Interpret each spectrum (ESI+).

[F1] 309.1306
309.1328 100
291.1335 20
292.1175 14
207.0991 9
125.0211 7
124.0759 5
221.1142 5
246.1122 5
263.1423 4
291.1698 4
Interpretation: Composition C14H22NaO6+; not identified further. Another ion of the same compound would help confirm this. Retention time: 3.5 min.

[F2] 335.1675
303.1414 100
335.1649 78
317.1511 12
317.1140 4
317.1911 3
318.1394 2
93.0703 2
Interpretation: Precursor loses CH4O to 303.1414. Formula candidates: C19H27O3S+ 0.21. Retention time: 3.1 min.

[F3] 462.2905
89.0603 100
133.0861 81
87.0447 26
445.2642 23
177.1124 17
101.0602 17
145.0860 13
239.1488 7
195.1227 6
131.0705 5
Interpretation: Tentatively OCCOCCOCCOCCOCCOCCOCCOCCOCCOCO or a related isomer (C19H40O11, [M+NH4]+). Retention time: 3.6 min.
Peak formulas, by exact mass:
- 87.0447 C4H7O2+
- 89.0603 C4H9O2+
- 101.0602 C5H9O2+
- 131.0705 C6H11O3+
- 145.0860 C7H13O3+
- 177.1124 C8H17O4+
- 195.1227 C8H19O5+
- 239.1488 C10H23O6+
- 445.2642 C19H41O11+ (NH3 lost)
Structure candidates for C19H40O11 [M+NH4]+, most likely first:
- OCCOCCOCCOCCOCCOCCOCCOCCOCC(O)CO (in silico), p=0.08
- OCCOCCOCCOCCOCCOCCOCCOCCOCCOCO, p=0.03
- none of these, p=0.89

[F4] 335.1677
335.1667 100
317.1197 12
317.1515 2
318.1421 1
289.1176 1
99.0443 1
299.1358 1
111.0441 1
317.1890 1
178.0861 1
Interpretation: Precursor loses NH3 to 318.1421. By mass alone: 111.0441 C6H7O2+, 99.0443 C5H7O2+. Retention time: 2.6 min.

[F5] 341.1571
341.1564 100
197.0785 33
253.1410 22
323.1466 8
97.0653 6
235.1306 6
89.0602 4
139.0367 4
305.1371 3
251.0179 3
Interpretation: Ion C15H26NaO7+, likely [M+Na]+ of C15H26O7; structure open. Retention time: 4.5 min.
Peak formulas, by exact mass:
- 89.0602 C4H9O2+
- 97.0653 C6H9O+
- 139.0367 C5H8NaO3+
- 197.0785 C8H14NaO4+
- 235.1306 C12H20NaO3+
- 253.1410 C12H22NaO4+ (C3H4O3 lost)
- 323.1466 C15H24NaO6+ (H2O lost)
- 341.1564 C15H26NaO7+ precursor

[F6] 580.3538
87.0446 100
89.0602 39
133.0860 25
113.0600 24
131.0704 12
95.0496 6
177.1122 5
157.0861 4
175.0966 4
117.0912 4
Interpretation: Best ion formula, uncertain: C24H54NO14+. Class: Organooxygen compounds. Retention time: 4.2 min.
Peak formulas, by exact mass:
- 87.0446 C4H7O2+
- 89.0602 C4H9O2+
- 95.0496 C6H7O+
- 113.0600 C6H9O2+
- 117.0912 C6H13O2+
- 131.0704 C6H11O3+
- 157.0861 C8H13O3+
- 175.0966 C8H15O4+
- 177.1122 C8H17O4+
Structure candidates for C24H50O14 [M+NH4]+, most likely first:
- OCCOCCOCCOCCOCCOCCOCCOCCOCCOCCOCCOCCOO, p=0.20
- OCCOCCOCCOCCOCCOCCOOCCOCCOCCOCCOCCOCCO, p=0.04
- none of these, p=0.76

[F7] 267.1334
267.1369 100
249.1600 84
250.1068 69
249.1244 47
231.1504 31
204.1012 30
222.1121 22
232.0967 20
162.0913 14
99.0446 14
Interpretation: Composition C13H19N2O4+; not identified further. Retention time: 2.9 min.

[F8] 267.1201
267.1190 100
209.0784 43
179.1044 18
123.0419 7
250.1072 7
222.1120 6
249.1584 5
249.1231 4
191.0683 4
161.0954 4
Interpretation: No confident match or formula. Retention time: 3.7 min.

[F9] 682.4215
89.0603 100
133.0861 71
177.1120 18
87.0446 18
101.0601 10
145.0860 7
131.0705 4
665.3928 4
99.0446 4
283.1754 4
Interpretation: Ion C29H64NO16+, likely [M+NH4]+ of C29H60O16; structure open. Retention time: 4.5 min.
Peak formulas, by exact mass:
- 87.0446 C4H7O2+
- 89.0603 C4H9O2+
- 101.0601 C5H9O2+
- 131.0705 C6H11O3+
- 145.0860 C7H13O3+
- 177.1120 C8H17O4+
Structure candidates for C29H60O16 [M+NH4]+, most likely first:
- OCCOCCOCCOCCOCCOCCOCCOCC(O)COCCOCCOCCOCCOCCOCCO (in silico), p=0.09
- COC(O)COCCOCCOCCOCCOCCOCCOCCOCCOCCOCCOCCOCCOCCO, p=0.05
- OCCOCCOCCOCCOCCOCCOCC(O)CC(O)COCCOCCOCCOCCOCCOCCO (in silico), p=0.03
- none of these, p=0.83

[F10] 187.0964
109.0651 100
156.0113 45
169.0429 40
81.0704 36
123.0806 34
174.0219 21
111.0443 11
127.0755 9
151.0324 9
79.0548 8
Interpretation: Ion C9H15O4+, likely [M+H]+ of C9H14O4; structure open. Retention time: 2.7 min.
Peak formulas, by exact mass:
- 79.0548 C6H7+
- 81.0704 C6H9+
- 109.0651 C7H9O+ (C2H6O3 lost)
- 111.0443 C6H7O2+ (C3H8O2 lost)
- 127.0755 C7H11O2+ (C2H4O2 lost)

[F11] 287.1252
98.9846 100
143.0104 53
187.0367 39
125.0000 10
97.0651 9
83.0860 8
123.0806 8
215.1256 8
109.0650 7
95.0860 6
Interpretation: Ion C10H24O7P+, likely [M+H]+ of C10H23O7P; structure open. Retention time: 4.6 min.
Peak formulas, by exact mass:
- 83.0860 C6H11+
- 95.0860 C7H11+
- 97.0651 C6H9O+
- 98.9846 H4O4P+
- 109.0650 C7H9O+
- 125.0000 C2H6O4P+
- 143.0104 C2H8O5P+
- 187.0367 C4H12O6P+
Structure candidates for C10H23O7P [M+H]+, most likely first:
- O=P(OCCO)(OCCO)OCCCCCCO (in silico), p=0.06
- CCCCOCCOP(=O)(OCCO)OCCO (in silico), p=0.05
- none of these, p=0.89

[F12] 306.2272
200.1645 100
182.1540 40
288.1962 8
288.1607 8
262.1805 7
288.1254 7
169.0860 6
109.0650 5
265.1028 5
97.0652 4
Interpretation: [M+H]+ of C15H31NO5; best candidate, uncertain: 9-hydroxy-N-[2-[2-(2-hydroxyethoxy)ethoxy]ethyl]nonanamide, O=C(CCCCCCCCO)NCCOCCOCCO. Retention time: 4.0 min.
Peak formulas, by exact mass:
- 97.0652 C6H9O+
- 109.0650 C7H9O+
- 200.1645 C11H22NO2+
Structure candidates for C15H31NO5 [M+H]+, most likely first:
- 9-hydroxy-N-[2-[2-(2-hydroxyethoxy)ethoxy]ethyl]nonanamide, O=C(CCCCCCCCO)NCCOCCOCCO, p=0.53
- none of these, p=0.47

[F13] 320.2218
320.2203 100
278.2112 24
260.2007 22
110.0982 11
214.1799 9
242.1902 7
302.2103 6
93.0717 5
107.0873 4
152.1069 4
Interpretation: Precursor loses C2H2O to 278.2112, C2H4O2 to 260.2007. By mass alone: 152.1069 C9H14NO+. Retention time: 4.6 min.

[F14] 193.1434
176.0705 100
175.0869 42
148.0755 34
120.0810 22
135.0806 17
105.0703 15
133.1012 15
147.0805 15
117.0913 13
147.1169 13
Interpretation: By mass alone: 120.0810 C8H10N+, 117.0913 C6H13O2+. Retention time: 3.4 min.

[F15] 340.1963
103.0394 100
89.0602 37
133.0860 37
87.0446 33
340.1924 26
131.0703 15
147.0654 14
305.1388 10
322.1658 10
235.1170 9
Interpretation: [M+NH4]+ of C14H26O8; best candidate, uncertain: 1,4,7,10,13,16,19-heptaoxacyclohenicosan-2-one, O=C1COCCOCCOCCOCCOCCOCCO1. Retention time: 4.1 min.
Peak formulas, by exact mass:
- 87.0446 C4H7O2+
- 89.0602 C4H9O2+
- 103.0394 C4H7O3+
- 131.0703 C6H11O3+
- 147.0654 C6H11O4+
Structure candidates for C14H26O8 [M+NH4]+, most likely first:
- 1,4,7,10,13,16,19-heptaoxacyclohenicosan-2-one, O=C1COCCOCCOCCOCCOCCOCCO1, p=0.60
- none of these, p=0.40

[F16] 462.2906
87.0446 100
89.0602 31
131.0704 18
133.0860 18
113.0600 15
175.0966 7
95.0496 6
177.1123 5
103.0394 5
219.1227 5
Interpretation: Ion C19H44NO11+, likely [M+NH4]+ of C19H40O11; structure open. Retention time: 4.0 min.
Peak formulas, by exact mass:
- 87.0446 C4H7O2+
- 89.0602 C4H9O2+
- 95.0496 C6H7O+
- 103.0394 C4H7O3+
- 113.0600 C6H9O2+
- 131.0704 C6H11O3+
- 175.0966 C8H15O4+
- 177.1123 C8H17O4+
- 219.1227 C10H19O5+
Structure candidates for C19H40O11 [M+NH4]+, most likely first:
- COC(O)COCCOCCOCCOCCOCCOCCOCCOCCO, p=0.18
- OCCOCCOCCOCCOCCOCCOCCOCCOCCOCO, p=0.05
- none of these, p=0.77

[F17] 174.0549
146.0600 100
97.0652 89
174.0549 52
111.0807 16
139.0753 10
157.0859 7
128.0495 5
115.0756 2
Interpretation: Ion C10H8NO2+, likely [M+H]+ of C10H7NO2; structure open. Retention time: 2.8 min.

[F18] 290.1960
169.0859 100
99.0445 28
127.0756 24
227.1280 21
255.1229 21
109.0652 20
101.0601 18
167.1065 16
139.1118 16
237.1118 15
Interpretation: Best ion formula, uncertain: C14H28NO5+. Retention time: 3.5 min.
Peak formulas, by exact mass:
- 99.0445 C5H7O2+
- 101.0601 C5H9O2+
- 109.0652 C7H9O+
- 127.0756 C7H11O2+
- 139.1118 C9H15O+
- 227.1280 C12H19O4+ (C2H9NO lost)

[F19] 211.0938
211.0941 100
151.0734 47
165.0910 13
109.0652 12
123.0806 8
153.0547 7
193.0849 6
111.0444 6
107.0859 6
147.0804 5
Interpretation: Best ion formula, uncertain: C9H16NaO4+. Another ion of the same compound would help confirm this. Retention time: 3.8 min.
Peak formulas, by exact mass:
- 107.0859 C8H11+
- 109.0652 C7H9O+
- 111.0444 C6H7O2+
- 151.0734 C7H12NaO2+ (C2H4O2 lost)
- 193.0849 C9H14NaO3+ (H2O lost)
- 211.0941 C9H16NaO4+ precursor

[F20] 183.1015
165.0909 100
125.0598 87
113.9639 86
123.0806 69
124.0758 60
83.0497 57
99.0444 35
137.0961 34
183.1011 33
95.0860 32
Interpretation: Ion C10H15O3+, likely [M+H]+ of C10H14O3; structure open. Retention time: 3.0 min.
Peak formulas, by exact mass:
- 83.0497 C5H7O+
- 95.0860 C7H11+ (C3H4O3 lost)
- 99.0444 C5H7O2+ (C5H8O lost)
- 125.0598 C7H9O2+ (C3H6O lost)
- 137.0961 C9H13O+ (CH2O2 lost)
- 165.0909 C10H13O2+ (H2O lost)
- 183.1011 C10H15O3+ precursor

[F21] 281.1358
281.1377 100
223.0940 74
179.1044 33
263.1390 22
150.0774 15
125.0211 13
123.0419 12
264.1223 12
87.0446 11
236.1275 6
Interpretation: Ion C13H22NaO5+, likely [M+Na]+ of C13H22O5; structure open. This scan alone may not settle the call. Retention time: 3.1 min.
Peak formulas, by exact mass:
- 87.0446 C4H7O2+
- 123.0419 C5H8NaO2+
- 125.0211 C4H6NaO3+
- 179.1044 C9H16NaO2+
- 223.0940 C10H16NaO4+ (C3H6O lost)
- 281.1377 C13H22NaO5+ precursor

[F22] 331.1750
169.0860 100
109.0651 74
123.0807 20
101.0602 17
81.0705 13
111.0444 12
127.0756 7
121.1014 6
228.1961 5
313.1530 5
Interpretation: Best ion formula, uncertain: C16H27O7+. Retention time: 4.2 min.
Peak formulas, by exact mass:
- 81.0705 C6H9+
- 101.0602 C5H9O2+
- 109.0651 C7H9O+
- 111.0444 C6H7O2+
- 127.0756 C7H11O2+
- 169.0860 C9H13O3+

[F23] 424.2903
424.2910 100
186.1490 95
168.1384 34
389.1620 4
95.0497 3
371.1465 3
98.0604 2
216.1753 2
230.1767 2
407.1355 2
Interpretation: Formula candidates: C20H42NO8+ 0.70. Under C20H42NO8+: fragments: 186.1490 C10H20NO2+, 168.1384 C10H18NO+. Retention time: 4.2 min.

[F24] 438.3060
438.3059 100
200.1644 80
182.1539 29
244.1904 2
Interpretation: Ion C21H44NO8+, likely [M+H]+ of C21H43NO8; structure open. Retention time: 4.7 min.
Peak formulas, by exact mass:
- 182.1539 C11H20NO+
- 200.1644 C11H22NO2+
- 438.3059 C21H44NO8+ precursor
Structure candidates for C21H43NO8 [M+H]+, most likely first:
- O=C(CCCCCCCCO)NCCOCCOCCOCCOCCOCCO (in silico), p=0.14
- none of these, p=0.86

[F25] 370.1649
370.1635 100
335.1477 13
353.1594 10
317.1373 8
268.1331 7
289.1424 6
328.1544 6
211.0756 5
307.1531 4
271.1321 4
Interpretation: Composition C21H24NO5+; not identified further. Another ion of the same compound would help confirm this. Retention time: 4.8 min.

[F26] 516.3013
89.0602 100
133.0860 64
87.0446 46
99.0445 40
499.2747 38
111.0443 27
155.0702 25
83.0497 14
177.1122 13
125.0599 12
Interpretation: Best ion formula, uncertain: C22H46NO12+. Retention time: 4.0 min.
Peak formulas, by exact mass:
- 83.0497 C5H7O+
- 87.0446 C4H7O2+
- 89.0602 C4H9O2+
- 99.0445 C5H7O2+
- 111.0443 C6H7O2+
- 125.0599 C7H9O2+
- 155.0702 C8H11O3+
- 177.1122 C8H17O4+
- 499.2747 C22H43O12+ (NH3 lost)
Structure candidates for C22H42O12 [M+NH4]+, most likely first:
- OCCOCCOCCOCCOC1COC2C(OCCOCCOCCOCCO)COC12, p=0.28
- O=C(CCCCC(=O)OCCOCCOCCOCCO)OCCOCCOCCOCCO, p=0.06
- OCCOCCOCCOCCOCCOC1COC2C(OCCOCCOCCO)COC12 (in silico), p=0.03
- none of these, p=0.63

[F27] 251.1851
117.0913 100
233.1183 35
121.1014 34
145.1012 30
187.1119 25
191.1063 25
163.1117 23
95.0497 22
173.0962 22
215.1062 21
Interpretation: By mass alone: 117.0913 C6H13O2+. Retention time: 4.5 min.

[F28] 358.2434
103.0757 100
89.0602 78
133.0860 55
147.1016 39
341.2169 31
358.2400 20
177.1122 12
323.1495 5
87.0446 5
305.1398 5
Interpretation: Likely COCCOCCOCCOCCOCCOCCOCCO (C15H32O8, [M+NH4]+). Retention time: 3.9 min.
Peak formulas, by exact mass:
- 87.0446 C4H7O2+
- 89.0602 C4H9O2+
- 103.0757 C5H11O2+ (*CCOCCOC)
- 147.1016 C7H15O3+ (*CCOCCOCCOC)
- 177.1122 C8H17O4+
- 341.2169 C15H33O8+ (NH3 lost)
- 358.2400 C15H36NO8+ precursor
Structure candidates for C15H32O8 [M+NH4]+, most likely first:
- COCCOCCOCCOCCOCCOCCOCCO, p=0.75
- none of these, p=0.25

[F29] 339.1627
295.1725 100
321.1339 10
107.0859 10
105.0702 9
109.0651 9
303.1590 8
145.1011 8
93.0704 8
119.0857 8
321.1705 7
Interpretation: Best ion formula, uncertain: C17H24NO6+. What was isolated is the M+1 isotope of that ion. Retention time: 4.7 min.

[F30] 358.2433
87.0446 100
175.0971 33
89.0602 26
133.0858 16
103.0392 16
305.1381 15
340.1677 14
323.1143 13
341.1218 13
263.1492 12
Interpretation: By mass alone: 103.0392 C4H7O3+, 89.0602 C4H9O2+, 87.0446 C4H7O2+. Retention time: 3.1 min.

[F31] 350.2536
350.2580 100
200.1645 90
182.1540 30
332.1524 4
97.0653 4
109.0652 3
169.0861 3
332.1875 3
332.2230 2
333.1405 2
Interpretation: Formula candidates: C17H36NO6+ 0.80. Under C17H36NO6+: main product ions: 200.1645 C11H22NO2+, 182.1540 C11H20NO+, 97.0653 C6H9O+. Retention time: 4.3 min.

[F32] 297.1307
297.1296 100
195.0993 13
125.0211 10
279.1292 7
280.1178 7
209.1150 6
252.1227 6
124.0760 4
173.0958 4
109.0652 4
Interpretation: By mass alone: 124.0760 C7H10NO+, 109.0652 C7H9O+. Retention time: 3.7 min.

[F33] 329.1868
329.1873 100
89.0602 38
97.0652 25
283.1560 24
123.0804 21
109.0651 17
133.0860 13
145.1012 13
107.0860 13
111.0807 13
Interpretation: By mass alone: 145.1012 C11H13+, 111.0807 C7H11O+, 109.0651 C7H9O+, 107.0860 C8H11+, 97.0652 C6H9O+, 89.0602 C4H9O2+. Retention time: 4.7 min.

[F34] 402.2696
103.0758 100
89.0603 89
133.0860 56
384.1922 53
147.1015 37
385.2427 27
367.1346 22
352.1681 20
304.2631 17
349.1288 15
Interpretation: Tentatively COCCOCCOCCOCCOCCOCCOCCOCCO or a related isomer (C17H36O9, [M+NH4]+). This scan alone may not settle the call. Retention time: 4.2 min.
Peak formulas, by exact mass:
- 89.0603 C4H9O2+
- 103.0758 C5H11O2+
- 147.1015 C7H15O3+
Structure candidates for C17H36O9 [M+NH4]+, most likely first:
- COCCOCCOCCOCCOCCOCCOCCOCCO, p=0.32
- none of these, p=0.68

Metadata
Source given for the study: environmental samples
Mass spectrometer: Q Exactive
Study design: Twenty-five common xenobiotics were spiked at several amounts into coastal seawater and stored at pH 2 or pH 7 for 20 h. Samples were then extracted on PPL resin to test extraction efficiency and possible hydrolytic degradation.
Run details: time: 20 h; treatment: xenobiotic mix spike; dose: 1 ng; storage ph: 7; setting: coastal seawater pier; material: seawater extracted on PPL resin
Title: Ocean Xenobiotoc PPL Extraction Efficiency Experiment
